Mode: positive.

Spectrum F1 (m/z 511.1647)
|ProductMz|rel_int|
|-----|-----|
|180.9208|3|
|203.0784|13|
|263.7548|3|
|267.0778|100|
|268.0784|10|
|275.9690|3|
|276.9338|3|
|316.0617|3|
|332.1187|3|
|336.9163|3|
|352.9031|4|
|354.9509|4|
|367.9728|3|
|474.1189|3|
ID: Tentative composition C20H32N4NaO6S2+. Likely class: Carboxylic acids and derivatives. (p = 0.88). RT 33 s.

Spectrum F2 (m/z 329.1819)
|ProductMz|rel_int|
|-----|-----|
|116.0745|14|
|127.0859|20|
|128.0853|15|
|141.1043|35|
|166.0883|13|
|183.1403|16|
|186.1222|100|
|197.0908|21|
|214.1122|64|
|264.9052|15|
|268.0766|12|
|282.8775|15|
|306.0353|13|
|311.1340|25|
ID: Tentative composition C14H25N4O5+. RT 35 s.

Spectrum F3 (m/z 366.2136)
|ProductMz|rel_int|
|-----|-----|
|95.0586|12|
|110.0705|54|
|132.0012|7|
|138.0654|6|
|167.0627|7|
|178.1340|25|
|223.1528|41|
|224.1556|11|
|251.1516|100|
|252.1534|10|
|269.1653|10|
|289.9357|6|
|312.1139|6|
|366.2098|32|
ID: C17H28N5O4+; most likely C17H27N5O4 as [M+H]+. No structure assigned. (p = 0.82). RT 36 s.
Annotated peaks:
  366.2098: C17H28N5O4+ (precursor)
  251.1516: C14H21NO3+•
  178.1340: C10H16N3+ (loss of C7H12N2O4)
  138.0654: C6H8N3O+
  110.0705: C5H8N3+
Candidates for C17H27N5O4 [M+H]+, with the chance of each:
  19% CC(C)CC(NC(=O)C(N)Cc1cnc[nH]1)C(=O)N1CCCC1C(=O)O
  17% CCC(C)C(NC(=O)C(N)Cc1cnc[nH]1)C(=O)N1CCCC1C(=O)O
  8% CC(C)CC(N)C(=O)NC(Cc1cnc[nH]1)C(=O)N1CCCC1C(=O)O
  7% CCC(C)C(N)C(=O)NC(Cc1cnc[nH]1)C(=O)N1CCCC1C(=O)O
  5% CC(C)CC(NC(=O)C(Cc1cnc[nH]1)NC(=O)C1CCCN1)C(=O)O
  44% other

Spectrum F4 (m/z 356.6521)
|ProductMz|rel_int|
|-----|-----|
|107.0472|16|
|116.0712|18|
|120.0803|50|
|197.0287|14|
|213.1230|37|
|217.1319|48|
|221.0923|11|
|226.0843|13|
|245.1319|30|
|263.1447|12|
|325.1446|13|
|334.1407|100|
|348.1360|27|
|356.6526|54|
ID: Low-mass fragments fit 120.0803 C8H10N+, 116.0712 C5H10NO2+. RT 140 s.

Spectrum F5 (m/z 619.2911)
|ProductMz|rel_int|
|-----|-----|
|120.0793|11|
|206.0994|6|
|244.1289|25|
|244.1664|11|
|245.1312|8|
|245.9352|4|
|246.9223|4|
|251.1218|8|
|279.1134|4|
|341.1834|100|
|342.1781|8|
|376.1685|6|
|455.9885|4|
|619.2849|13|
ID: C29H43N6O7S+; most likely C29H42N6O7S as [M+H]+. No structure assigned. Likely class: Polypeptides. This scan alone may not settle the call. (p = 0.90). RT 143 s.
Annotated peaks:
  619.2849: C29H43N6O7S+ (precursor)
  244.1289: C10H18N3O4+
  206.0994: C12H16NS+
  120.0793: C8H10N+
Candidates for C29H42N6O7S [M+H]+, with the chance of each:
  17% CSCCC(N)C(=O)NC(Cc1ccccc1)C(=O)N1CCCC1C(=O)N1CCCC1C(=O)NC(CCC(N)=O)C(=O)O (in silico)
  83% other

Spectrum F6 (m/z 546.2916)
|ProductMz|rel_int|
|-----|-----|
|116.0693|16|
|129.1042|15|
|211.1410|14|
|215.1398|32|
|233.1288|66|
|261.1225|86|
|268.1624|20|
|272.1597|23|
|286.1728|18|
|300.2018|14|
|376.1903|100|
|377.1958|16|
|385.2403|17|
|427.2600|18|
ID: Tentative composition C27H40N5O7+. (p = 0.59). RT 146 s.
Annotated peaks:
  427.2600: C25H35N2O4+ (loss of C2H5N3O3)
  385.2403: C25H29N4+ (loss of C2H11NO7)
  376.1903: C24H26NO3+ (loss of C3H14N4O4)
  300.2018: C13H26N5O3+
  286.1728: C8H24N5O6+
  272.1597: C12H22N3O4+
  261.1225: C14H17N2O3+
  233.1288: C13H17N2O2+
  215.1398: C10H19N2O3+
  211.1410: C6H19N4O4+
  116.0693: C5H10NO2+
Candidates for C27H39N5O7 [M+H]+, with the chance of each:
  15% CC(N)C(=O)NC(C(=O)N1CCCC1C(=O)NC(Cc1ccc(O)cc1)C(=O)N1CCCC1C(=O)O)C(C)C
  3% CCCC(NC(=O)C(C)N)C(=O)N1CCCC1C(=O)NC(Cc1ccc(O)cc1)C(=O)N1CCCC1C(=O)O (in silico)
  82% other

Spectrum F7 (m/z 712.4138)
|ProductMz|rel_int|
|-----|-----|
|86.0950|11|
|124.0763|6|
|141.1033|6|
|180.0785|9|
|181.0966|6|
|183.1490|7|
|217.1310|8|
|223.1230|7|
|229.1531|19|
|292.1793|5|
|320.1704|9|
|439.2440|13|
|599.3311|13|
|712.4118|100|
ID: Low-mass fragments fit 124.0763 C7H10NO+, 86.0950 C5H12N+. RT 159 s.

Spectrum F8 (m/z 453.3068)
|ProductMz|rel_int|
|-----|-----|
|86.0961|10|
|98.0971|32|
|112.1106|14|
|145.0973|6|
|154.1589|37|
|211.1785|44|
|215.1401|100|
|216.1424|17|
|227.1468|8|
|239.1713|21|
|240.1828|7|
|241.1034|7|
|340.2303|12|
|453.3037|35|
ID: Tentative composition C23H41N4O5+. This scan alone may not settle the call. (p = 0.79). RT 164 s.
Annotated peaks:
  453.3037: C23H41N4O5+ (precursor)
  239.1713: C8H23N4O4+
  215.1401: C13H17N3+•
  211.1785: C12H23N2O+
  154.1589: C10H20N+
  145.0973: C6H13N2O2+
  112.1106: C7H14N+
  98.0971: C6H12N+
  86.0961: C5H12N+

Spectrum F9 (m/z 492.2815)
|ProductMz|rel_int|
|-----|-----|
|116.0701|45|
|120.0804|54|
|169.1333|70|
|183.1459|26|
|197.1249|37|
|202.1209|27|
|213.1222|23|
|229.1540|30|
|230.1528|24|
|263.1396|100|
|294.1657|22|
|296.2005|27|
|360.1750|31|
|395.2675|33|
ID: The ion is C24H38N5O6+. This scan alone may not settle the call. (p = 0.93). RT 166 s.
Annotated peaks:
  296.2005: C20H26NO+ (loss of C4H12N4O5)
  294.1657: C11H24N3O6+ (loss of C13H14N2)
  263.1396: C14H19N2O3+
  230.1528: C15H20NO+
  229.1540: C11H21N2O3+
  213.1222: C10H17N2O3+
  197.1249: C5H17N4O4+
  169.1333: C9H17N2O+
  120.0804: C8H10N+
  116.0701: C5H10NO2+

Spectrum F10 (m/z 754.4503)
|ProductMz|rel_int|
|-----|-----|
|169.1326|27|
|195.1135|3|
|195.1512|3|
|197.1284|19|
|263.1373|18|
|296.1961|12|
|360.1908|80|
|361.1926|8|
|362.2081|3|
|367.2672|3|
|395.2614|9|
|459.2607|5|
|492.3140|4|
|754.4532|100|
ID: C39H60N7O8+; most likely C39H59N7O8 as [M+H]+. No structure assigned. Likely class: Polypeptides. (p = 0.87). RT 166 s.
Annotated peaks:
  754.4532: C39H60N7O8+ (precursor)
  296.1961: C15H26N3O3+
  263.1373: C14H19N2O3+
  197.1284: C10H17N2O2+
  195.1135: C10H15N2O2+
  169.1326: C9H17N2O+
Candidates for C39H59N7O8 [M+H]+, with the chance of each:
  12% CC(C)C(N)C(=O)N1CCCC1C(=O)NC(C(=O)NC(C(=O)N1CCCC1C(=O)N1CCCC1C(=O)NC(Cc1ccccc1)C(=O)O)C(C)C)C(C)C (in silico)
  88% other

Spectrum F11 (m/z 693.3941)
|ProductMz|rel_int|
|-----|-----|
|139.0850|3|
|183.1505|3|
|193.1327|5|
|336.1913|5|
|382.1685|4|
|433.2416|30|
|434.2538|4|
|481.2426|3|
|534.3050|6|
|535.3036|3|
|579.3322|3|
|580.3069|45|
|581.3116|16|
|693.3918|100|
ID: Tentatively CC(C)CC(NC(=O)C(Cc1ccccc1)NC(=O)C1CCCN1C(=O)C1CCCN1C(=O)C(NC(=O)C(N)C(C)C)C(C)C)C(=O)O or a related isomer (C35H54N6O7, [M+Na]+). Likely class: Polypeptides. Another ion of the same compound would help confirm this. (p = 0.53). RT 168 s.
Annotated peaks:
  693.3918: C35H54N6NaO7+ (precursor)
  193.1327: C11H17N2O+

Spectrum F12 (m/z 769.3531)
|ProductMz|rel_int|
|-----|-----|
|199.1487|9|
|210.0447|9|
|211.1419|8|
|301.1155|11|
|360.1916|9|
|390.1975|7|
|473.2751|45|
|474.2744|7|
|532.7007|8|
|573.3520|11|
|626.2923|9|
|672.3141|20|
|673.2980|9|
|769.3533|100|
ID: C39H50N6NaO9+; most likely C39H50N6O9 as [M+Na]+. No structure assigned. Likely class: Polypeptides. Another ion of the same compound would help confirm this. (p = 0.90). RT 176 s.
Annotated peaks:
  769.3533: C39H50N6NaO9+ (precursor)
  199.1487: C15H19+

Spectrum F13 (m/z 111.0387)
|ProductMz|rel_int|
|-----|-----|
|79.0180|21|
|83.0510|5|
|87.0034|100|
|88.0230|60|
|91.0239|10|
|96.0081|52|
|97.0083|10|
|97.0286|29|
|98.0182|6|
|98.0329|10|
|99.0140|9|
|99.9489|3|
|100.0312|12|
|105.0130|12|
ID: Unknown. RT 179 s.

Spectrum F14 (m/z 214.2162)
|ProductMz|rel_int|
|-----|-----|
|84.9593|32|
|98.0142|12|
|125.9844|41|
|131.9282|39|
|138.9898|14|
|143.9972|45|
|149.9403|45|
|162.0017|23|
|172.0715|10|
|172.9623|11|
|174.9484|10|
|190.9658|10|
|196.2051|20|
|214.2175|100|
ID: The ion is C13H28NO+. This scan alone may not settle the call. Much of the strong signal is not assigned to this ion. RT 193 s.

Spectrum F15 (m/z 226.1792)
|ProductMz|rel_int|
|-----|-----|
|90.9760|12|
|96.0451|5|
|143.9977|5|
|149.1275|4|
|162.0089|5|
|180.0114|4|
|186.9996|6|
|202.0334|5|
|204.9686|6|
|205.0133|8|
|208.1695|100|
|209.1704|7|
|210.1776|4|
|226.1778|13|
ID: Tentative composition C13H24NO2+. (p = 0.88). RT 197 s.
Annotated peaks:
  226.1778: C13H24NO2+ (precursor)
  208.1695: C13H22NO+ (loss of H2O)
  96.0451: C5H6NO+ (loss of C8H18O)

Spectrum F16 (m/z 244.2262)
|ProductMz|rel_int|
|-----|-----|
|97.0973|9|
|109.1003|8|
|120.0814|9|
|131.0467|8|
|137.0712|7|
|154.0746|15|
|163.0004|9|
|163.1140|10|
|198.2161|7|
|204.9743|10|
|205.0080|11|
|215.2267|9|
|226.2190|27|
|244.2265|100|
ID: Tentative composition C14H30NO2+. RT 198 s.

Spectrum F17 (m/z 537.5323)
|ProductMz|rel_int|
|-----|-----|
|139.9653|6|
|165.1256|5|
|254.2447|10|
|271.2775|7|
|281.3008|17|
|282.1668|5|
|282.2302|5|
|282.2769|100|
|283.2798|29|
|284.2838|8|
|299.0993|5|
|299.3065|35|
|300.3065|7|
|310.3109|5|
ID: Tentatively N-[2-(hexadecanoylamino)ethyl]hexadecanamide, CCCCCCCCCCCCCCCC(=O)NCCNC(=O)CCCCCCCCCCCCCCC or a related isomer (C34H68N2O2, [M+H]+). Likely class: Fatty Acyls. This scan alone may not settle the call. (p = 0.63). RT 451 s.
Annotated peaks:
  310.3109: C20H40NO+
  299.3065: C18H39N2O+
  282.2769: C18H36NO+
  165.1256: C11H17O+
Candidates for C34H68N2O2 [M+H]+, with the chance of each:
  63% N-[2-(hexadecanoylamino)ethyl]hexadecanamide, CCCCCCCCCCCCCCCC(=O)NCCNC(=O)CCCCCCCCCCCCCCC
  37% other

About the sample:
Species named by the depositors: Homo sapiens
Instrument: maXis
Run details: material: culture supernatant; strain: Prevotella nigrescens F0103; setting: anaerobic; method: C18 reverse phase, positive ESI, maXis Impact HD; medium: tryptic soy broth; extract: SPE, 100% methanol elution
Data set: HMP cultures full set
Keywords: bacteria, cultures, gut
MassIVE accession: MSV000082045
